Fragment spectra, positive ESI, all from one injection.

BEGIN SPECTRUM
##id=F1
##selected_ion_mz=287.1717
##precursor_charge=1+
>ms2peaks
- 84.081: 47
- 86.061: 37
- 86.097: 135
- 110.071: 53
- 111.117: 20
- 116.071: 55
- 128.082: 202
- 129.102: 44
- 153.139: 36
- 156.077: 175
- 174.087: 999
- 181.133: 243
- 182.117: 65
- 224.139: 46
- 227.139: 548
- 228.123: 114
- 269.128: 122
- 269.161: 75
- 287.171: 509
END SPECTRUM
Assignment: Low-mass fragments fit 174.087 C6H12N3O3+, 156.077 C6H10N3O2+, 128.082 C5H10N3O+, 116.071 C5H10NO2+, 110.071 C5H8N3+, 86.097 C5H12N+. No confident formula. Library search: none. tR 140 s.

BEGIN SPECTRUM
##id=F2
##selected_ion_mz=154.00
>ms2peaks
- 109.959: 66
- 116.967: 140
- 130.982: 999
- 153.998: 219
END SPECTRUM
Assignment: Reads as inorganic or metal-containing ion. tR 141 s.

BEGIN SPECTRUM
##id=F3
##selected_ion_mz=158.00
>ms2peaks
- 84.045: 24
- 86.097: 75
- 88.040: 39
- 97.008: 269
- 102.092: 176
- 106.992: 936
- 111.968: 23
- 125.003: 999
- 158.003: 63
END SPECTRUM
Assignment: No confident formula. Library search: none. tR 141 s.

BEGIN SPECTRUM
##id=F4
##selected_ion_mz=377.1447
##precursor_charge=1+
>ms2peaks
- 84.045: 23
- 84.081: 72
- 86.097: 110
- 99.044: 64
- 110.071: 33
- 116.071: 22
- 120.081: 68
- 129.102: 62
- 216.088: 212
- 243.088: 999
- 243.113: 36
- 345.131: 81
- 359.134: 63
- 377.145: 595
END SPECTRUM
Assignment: Low-mass fragments fit 120.081 C8H10N+, 99.044 C5H7O2+, 86.097 C5H12N+, 84.081 C5H10N+. No confident formula. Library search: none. tR 144 s.

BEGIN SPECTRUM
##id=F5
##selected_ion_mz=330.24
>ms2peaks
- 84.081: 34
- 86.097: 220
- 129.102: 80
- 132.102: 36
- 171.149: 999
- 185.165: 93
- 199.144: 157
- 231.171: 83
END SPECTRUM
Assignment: Low-mass fragments fit 86.097 C5H12N+. Possible markers: 86.097 (leucine or isoleucine immonium). No confident formula. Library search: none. tR 144 s.

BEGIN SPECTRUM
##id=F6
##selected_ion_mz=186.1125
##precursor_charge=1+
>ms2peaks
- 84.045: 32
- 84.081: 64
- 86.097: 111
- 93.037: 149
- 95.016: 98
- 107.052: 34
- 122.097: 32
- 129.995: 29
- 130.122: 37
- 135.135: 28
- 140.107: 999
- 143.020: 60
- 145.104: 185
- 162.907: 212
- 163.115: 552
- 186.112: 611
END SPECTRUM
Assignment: Low-mass fragments fit 86.097 C5H12N+, 84.081 C5H10N+. No confident formula. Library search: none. tR 147 s.

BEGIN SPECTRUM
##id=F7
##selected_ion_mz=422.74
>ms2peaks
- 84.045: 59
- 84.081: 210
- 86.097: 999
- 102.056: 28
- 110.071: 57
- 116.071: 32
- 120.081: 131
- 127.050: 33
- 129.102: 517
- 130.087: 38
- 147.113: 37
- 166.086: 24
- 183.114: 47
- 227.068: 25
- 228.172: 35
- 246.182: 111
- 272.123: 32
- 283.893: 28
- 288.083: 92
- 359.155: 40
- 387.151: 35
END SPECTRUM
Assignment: Low-mass fragments fit 120.081 C8H10N+, 110.071 C5H8N3+, 86.097 C5H12N+, 84.081 C5H10N+, 84.045 C4H6NO+. Possible markers: 86.097 (leucine or isoleucine immonium), 84.081 (lysine or pipecolate immonium). No confident formula. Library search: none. tR 148 s.

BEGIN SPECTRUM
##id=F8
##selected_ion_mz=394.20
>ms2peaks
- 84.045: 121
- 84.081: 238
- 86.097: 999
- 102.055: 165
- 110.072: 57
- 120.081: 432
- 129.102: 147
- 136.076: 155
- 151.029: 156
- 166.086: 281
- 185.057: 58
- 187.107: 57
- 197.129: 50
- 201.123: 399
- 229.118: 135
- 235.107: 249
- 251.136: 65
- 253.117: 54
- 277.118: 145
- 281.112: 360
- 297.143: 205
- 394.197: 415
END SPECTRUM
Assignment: Low-mass fragments fit 120.081 C8H10N+, 102.055 C4H8NO2+, 86.097 C5H12N+, 84.081 C5H10N+, 84.045 C4H6NO+. Possible markers: 120.081 (phenylalanine immonium), 86.097 (leucine or isoleucine immonium), 84.081 (lysine or pipecolate immonium). No confident formula. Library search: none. tR 148 s.

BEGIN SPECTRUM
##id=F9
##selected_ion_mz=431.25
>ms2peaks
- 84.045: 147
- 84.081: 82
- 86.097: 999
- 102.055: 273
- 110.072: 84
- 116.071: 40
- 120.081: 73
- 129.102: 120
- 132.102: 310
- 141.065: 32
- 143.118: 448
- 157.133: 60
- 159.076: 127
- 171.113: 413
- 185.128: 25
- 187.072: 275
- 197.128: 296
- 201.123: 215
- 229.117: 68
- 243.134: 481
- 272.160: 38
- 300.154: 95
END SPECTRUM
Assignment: Low-mass fragments fit 159.076 C6H11N2O3+, 120.081 C8H10N+, 102.055 C4H8NO2+, 86.097 C5H12N+, 84.081 C5H10N+, 84.045 C4H6NO+. Possible markers: 86.097 (leucine or isoleucine immonium). No confident formula. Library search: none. tR 149 s.

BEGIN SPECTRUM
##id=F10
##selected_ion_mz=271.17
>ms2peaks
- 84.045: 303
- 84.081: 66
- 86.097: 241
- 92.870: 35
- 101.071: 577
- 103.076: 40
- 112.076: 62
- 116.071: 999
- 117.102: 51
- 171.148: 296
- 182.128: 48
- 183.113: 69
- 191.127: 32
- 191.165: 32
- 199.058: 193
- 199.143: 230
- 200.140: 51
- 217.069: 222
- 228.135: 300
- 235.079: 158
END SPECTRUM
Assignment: Low-mass fragments fit 86.097 C5H12N+, 84.081 C5H10N+. Possible markers: 86.097 (leucine or isoleucine immonium). No confident formula. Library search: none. tR 149 s.

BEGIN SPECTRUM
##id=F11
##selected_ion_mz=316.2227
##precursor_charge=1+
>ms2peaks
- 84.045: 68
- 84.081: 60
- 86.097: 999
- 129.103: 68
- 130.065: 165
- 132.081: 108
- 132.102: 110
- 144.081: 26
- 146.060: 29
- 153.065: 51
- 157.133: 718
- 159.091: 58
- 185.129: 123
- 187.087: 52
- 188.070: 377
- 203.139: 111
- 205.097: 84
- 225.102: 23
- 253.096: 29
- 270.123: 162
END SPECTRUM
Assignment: Low-mass fragments fit 86.097 C5H12N+, 84.081 C5H10N+, 84.045 C4H6NO+. Possible markers: 86.097 (leucine or isoleucine immonium). No confident formula. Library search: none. tR 151 s.

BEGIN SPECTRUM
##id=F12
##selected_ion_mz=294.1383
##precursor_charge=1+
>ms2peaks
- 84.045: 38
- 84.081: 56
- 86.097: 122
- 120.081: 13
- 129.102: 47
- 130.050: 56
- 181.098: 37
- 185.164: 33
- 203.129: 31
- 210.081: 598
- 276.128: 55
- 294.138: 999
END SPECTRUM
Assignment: Low-mass fragments fit 130.050 C5H8NO3+, 86.097 C5H12N+, 84.081 C5H10N+, 84.045 C4H6NO+. Possible markers: 86.097 (leucine or isoleucine immonium). No confident formula. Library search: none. tR 153 s.

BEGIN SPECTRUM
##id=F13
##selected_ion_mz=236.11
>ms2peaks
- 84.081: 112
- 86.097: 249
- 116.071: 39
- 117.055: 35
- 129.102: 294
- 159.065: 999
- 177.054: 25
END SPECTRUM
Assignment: Low-mass fragments fit 86.097 C5H12N+, 84.081 C5H10N+. Possible markers: 86.097 (leucine or isoleucine immonium). No confident formula. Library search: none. tR 154 s.

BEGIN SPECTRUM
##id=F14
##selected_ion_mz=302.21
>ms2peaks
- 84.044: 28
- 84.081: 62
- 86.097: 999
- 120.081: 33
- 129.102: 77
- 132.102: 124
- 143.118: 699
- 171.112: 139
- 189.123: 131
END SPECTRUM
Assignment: Low-mass fragments fit 86.097 C5H12N+, 84.081 C5H10N+. Possible markers: 86.097 (leucine or isoleucine immonium). No confident formula. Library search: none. tR 154 s.

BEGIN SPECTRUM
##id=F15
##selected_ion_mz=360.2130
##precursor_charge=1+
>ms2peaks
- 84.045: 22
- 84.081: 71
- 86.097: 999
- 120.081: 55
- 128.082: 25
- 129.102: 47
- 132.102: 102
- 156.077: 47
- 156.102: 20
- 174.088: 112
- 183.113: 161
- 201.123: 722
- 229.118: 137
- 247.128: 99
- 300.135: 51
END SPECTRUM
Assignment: Low-mass fragments fit 120.081 C8H10N+, 86.097 C5H12N+, 84.081 C5H10N+. Possible markers: 86.097 (leucine or isoleucine immonium). No confident formula. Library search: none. tR 157 s.

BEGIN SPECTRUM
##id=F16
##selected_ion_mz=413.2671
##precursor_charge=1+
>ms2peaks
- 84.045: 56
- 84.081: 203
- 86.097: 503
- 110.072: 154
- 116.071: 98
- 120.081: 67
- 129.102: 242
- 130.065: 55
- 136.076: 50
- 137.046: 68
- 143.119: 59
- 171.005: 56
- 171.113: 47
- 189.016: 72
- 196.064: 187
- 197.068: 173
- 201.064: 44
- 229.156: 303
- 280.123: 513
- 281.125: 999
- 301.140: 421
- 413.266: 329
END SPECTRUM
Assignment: Low-mass fragments fit 143.119 C7H15N2O+, 130.065 C9H8N+, 120.081 C8H10N+, 116.071 C5H10NO2+, 86.097 C5H12N+, 84.081 C5H10N+, 84.045 C4H6NO+. Possible markers: 86.097 (leucine or isoleucine immonium), 84.081 (lysine or pipecolate immonium). No confident formula. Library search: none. tR 157 s.

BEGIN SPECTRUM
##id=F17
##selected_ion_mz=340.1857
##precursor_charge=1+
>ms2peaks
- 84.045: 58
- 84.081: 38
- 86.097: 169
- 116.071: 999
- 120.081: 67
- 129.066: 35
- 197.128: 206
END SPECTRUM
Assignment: Low-mass fragments fit 120.081 C8H10N+, 116.071 C5H10NO2+, 86.097 C5H12N+, 84.045 C4H6NO+. Possible markers: 86.097 (leucine or isoleucine immonium). No confident formula. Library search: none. tR 159 s.

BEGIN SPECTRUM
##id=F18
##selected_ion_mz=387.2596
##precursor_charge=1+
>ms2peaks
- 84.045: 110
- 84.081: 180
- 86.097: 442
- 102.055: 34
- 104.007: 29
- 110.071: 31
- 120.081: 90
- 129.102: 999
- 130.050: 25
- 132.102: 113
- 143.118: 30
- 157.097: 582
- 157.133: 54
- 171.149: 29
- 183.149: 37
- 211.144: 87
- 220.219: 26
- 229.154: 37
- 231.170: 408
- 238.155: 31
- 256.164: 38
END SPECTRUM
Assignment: Low-mass fragments fit 120.081 C8H10N+, 86.097 C5H12N+, 84.081 C5H10N+, 84.045 C4H6NO+. Possible markers: 86.097 (leucine or isoleucine immonium), 84.081 (lysine or pipecolate immonium). No confident formula. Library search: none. tR 159 s.

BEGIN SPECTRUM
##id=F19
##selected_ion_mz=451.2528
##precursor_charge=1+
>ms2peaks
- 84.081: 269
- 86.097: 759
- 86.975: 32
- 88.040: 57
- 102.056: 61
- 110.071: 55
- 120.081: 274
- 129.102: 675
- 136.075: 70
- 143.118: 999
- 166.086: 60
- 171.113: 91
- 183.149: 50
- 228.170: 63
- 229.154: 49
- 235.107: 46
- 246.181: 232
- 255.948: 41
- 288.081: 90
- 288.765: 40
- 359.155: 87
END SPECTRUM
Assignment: Low-mass fragments fit 120.081 C8H10N+, 110.071 C5H8N3+, 102.056 C4H8NO2+, 88.040 C3H6NO2+, 86.097 C5H12N+, 84.081 C5H10N+. Possible markers: 120.081 (phenylalanine immonium), 86.097 (leucine or isoleucine immonium), 84.081 (lysine or pipecolate immonium). No confident formula. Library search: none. tR 159 s.

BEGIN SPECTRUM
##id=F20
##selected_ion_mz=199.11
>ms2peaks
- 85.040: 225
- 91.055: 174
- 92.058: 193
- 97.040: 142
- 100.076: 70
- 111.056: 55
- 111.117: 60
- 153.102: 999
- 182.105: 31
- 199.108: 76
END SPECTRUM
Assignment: Low-mass fragments fit 111.117 C8H15+, 100.076 C5H10NO+, 97.040 C4H5N2O+, 91.055 C7H7+, 85.040 C3H5N2O+. Possible markers: 91.055 (benzyl or tropylium). No confident formula. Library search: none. tR 160 s.

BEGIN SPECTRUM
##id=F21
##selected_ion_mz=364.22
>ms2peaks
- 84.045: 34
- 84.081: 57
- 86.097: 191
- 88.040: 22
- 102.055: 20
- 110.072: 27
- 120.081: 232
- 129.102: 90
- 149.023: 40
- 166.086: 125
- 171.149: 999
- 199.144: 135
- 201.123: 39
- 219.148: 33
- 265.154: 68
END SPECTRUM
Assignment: Low-mass fragments fit 120.081 C8H10N+, 86.097 C5H12N+, 84.081 C5H10N+. Possible markers: 120.081 (phenylalanine immonium), 86.097 (leucine or isoleucine immonium). No confident formula. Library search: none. tR 161 s.

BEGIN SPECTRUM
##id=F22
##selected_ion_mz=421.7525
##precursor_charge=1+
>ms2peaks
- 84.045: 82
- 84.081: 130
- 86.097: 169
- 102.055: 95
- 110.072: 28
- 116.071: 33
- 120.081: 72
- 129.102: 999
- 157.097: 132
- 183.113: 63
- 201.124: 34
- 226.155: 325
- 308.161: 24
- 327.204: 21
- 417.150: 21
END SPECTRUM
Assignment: Low-mass fragments fit 120.081 C8H10N+, 102.055 C4H8NO2+, 86.097 C5H12N+, 84.081 C5H10N+, 84.045 C4H6NO+. Possible markers: 86.097 (leucine or isoleucine immonium). No confident formula. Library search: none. tR 161 s.

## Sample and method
Organism: Streptomyces albus
MS platform: Q Exactive
Preparation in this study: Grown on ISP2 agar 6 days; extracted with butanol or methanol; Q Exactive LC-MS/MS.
Medium: ISP2 agar
Strain: J1074
Time: 6 days
Extract: methanol
Data set: Streptomyces albus J1074
